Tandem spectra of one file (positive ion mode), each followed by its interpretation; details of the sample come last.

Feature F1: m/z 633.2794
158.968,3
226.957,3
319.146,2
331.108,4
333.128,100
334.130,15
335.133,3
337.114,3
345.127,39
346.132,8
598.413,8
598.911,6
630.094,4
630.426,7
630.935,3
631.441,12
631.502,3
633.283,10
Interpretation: Formula candidates: C29H45O15+ (score 0.19, explains 60%). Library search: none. tR 9.1 min.

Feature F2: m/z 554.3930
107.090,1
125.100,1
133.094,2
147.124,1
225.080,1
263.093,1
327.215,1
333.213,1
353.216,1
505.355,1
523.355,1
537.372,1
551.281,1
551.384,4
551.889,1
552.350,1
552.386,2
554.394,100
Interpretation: Neutral losses: CH5N to 523.355. Fragments with one fitting formula: 147.124 C5H15N4O+. No formula scored well. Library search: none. tR 7.9 min.

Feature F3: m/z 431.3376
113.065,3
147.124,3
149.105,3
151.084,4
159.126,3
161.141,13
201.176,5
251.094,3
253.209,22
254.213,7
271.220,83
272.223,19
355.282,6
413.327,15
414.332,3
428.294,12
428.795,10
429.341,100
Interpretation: Neutral losses: H2O to 413.327. Fragments with one fitting formula: 161.141 C6H17N4O+. No formula scored well. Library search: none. tR 7.1 min.

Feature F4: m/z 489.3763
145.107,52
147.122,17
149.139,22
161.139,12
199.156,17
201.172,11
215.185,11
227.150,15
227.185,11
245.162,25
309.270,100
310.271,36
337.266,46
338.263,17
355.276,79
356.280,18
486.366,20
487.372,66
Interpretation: Fragments with one fitting formula: 161.139 C6H17N4O+, 149.139 C5H17N4O+. No formula scored well. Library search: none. tR 8.1 min.

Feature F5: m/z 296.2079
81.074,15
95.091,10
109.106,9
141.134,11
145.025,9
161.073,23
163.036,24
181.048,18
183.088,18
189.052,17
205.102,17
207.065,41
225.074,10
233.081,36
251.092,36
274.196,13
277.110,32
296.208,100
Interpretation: No formula scored well. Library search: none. tR 7.3 min.

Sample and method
Organism: Homo sapiens
MS platform: impact
Study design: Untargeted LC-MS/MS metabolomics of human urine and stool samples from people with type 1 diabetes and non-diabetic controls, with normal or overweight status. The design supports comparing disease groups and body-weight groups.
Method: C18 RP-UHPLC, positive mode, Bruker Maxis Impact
Material: Stool
Project: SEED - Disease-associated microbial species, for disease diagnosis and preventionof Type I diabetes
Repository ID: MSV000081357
